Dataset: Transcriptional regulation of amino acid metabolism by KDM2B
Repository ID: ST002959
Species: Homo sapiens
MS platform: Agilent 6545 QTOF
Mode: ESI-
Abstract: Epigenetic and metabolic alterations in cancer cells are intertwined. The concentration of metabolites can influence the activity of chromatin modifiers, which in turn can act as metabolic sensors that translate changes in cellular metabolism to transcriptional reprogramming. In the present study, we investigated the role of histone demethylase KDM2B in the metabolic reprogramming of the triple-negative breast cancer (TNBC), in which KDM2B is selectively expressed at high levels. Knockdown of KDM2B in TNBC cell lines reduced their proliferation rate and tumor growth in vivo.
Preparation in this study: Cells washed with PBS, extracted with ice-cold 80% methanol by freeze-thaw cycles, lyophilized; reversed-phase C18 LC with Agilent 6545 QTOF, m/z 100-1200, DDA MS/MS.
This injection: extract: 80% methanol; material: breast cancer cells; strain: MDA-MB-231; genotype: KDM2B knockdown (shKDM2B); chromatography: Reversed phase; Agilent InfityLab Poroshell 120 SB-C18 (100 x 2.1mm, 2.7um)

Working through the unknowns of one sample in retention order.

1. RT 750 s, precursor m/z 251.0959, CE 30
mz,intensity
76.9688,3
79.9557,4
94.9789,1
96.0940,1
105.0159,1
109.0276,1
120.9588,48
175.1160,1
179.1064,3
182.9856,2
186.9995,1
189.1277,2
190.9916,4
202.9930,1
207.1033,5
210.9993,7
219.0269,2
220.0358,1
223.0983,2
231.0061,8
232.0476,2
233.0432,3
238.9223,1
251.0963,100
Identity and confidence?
Tentative formulas, best first: C10H19O5S- (score 0.23, explains 39%). Precursor loses CO2 to 207.1033.

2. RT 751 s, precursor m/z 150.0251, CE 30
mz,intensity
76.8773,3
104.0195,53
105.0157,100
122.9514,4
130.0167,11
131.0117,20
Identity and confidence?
Precursor loses HF to 130.0167, CH2O2 to 104.0195.

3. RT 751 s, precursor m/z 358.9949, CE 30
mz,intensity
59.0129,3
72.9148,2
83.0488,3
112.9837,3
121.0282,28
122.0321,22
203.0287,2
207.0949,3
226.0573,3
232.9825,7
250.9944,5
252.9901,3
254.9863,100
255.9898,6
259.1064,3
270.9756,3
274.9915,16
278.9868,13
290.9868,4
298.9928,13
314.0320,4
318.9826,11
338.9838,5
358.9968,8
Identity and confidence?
Tentative formulas, best first: C13H12ClN2O4S2- (score 0.08, explains 80%).

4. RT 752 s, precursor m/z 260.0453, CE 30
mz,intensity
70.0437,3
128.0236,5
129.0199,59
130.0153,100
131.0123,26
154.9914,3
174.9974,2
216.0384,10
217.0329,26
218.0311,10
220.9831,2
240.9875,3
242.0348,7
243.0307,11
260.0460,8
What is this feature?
Not annotated.

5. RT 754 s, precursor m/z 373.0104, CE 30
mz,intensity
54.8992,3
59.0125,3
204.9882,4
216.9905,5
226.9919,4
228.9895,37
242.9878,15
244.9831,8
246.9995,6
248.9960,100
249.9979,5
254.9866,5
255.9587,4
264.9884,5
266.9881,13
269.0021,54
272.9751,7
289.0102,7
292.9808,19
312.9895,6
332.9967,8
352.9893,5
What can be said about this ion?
Reads as metal adduct ion. Confidence 0.55.

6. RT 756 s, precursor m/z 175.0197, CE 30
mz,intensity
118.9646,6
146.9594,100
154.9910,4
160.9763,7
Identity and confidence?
Reads as inorganic or metal-containing ion. Confidence 0.80.

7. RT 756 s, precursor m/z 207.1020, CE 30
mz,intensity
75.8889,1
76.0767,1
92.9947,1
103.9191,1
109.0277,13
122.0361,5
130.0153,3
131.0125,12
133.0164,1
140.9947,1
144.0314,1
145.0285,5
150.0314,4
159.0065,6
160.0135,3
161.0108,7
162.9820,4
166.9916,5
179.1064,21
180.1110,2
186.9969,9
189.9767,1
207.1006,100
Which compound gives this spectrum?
Tentative composition C12H15O3-.

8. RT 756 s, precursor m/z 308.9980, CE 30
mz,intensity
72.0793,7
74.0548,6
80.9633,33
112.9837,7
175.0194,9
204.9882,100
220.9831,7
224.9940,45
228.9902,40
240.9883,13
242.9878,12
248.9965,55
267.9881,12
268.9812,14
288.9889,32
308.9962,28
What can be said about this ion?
Tentative composition C7H5F7NaO4-. This ion alone may not settle the call. Confidence 0.72.
Assigned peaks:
  308.9962 precursor
  288.9889 C7H4F6NaO4- (HF lost)
  248.9965 C7H3F6O3- (H2FNaO lost)
  242.9878 C5H2F7O3- (C2H3NaO lost)
  240.9883 C6H3F5NaO3- (CH2F2O lost)
  224.9940 C6H3F5NaO2- (CH2F2O2 lost)

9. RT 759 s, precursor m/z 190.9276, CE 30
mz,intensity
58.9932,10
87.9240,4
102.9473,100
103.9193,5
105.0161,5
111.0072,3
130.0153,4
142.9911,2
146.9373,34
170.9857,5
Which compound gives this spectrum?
Reads as inorganic or metal-containing ion. Confidence 0.80.

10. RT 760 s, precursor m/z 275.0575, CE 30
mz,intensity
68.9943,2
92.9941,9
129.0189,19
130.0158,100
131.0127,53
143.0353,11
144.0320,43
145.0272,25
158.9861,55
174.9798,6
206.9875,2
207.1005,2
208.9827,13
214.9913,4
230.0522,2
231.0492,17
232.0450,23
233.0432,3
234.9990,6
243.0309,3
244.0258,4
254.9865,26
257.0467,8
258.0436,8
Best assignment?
Likely nickel adduct ion: NiC12H15N3O-. Confidence 0.51.

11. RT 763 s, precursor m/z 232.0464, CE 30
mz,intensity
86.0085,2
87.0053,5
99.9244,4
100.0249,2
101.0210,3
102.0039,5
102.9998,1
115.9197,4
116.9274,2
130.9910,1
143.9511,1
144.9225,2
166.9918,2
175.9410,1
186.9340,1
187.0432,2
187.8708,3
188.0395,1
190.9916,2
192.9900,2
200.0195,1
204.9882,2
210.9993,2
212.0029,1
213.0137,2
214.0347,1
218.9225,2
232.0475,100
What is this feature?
Precursor loses H2O to 214.0347, CH4O to 200.0195.

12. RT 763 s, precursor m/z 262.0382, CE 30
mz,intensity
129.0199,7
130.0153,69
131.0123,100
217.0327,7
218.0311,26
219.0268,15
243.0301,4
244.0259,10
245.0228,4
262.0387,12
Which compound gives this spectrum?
Reads as metal adduct ion. Confidence 0.60.

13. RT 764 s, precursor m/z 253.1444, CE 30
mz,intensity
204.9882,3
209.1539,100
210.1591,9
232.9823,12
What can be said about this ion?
[M-H]- of C14H22O4; best candidate, uncertain: C=C1C(=O)OC(CCCCCCCC)C1C(=O)O. Confidence 0.67.
Assigned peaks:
  209.1539 C13H21O2- (CO2 lost)
Chance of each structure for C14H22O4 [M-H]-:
  C=C1C(=O)OC(CCCCCCCC)C1C(=O)O: 67%
  4-octyl-3,3a,4,6a-tetrahydrofuro[2,3-c]furan-2,6-dione, CCCCCCCCC1OC(=O)C2OC(=O)CC12: 3%
  something else: 30%

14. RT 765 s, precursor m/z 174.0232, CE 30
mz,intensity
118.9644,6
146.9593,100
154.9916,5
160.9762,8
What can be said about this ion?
Reads as inorganic or metal-containing ion. Confidence 0.80.

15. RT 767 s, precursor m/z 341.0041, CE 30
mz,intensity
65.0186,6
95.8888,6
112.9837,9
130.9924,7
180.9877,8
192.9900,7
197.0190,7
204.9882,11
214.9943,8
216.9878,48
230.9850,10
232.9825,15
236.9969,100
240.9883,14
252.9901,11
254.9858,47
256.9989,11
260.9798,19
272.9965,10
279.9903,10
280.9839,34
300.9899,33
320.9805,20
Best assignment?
Reads as metal adduct ion. Confidence 0.52.

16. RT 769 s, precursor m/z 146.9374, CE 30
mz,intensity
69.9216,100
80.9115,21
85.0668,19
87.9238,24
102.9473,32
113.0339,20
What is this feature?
Reads as inorganic or metal-containing ion. Confidence 0.65.

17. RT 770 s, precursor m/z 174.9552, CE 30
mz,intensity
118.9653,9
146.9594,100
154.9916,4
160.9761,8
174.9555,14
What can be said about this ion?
Likely calcium adduct ion: CaC3H3O6-. Confidence 0.89.

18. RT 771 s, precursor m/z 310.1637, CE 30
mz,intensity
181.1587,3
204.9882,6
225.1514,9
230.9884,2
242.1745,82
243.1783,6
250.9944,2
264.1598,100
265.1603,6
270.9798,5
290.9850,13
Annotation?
Composition C14H25NNaO5-; not identified further. This ion alone may not settle the call.

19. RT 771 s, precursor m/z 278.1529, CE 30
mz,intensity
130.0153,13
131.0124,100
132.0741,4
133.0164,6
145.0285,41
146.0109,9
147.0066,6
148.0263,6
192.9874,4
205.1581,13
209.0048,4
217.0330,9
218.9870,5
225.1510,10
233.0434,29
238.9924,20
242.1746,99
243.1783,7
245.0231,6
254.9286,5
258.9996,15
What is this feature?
Composition C13H25ClNO3-; not identified further. This ion alone may not settle the call.
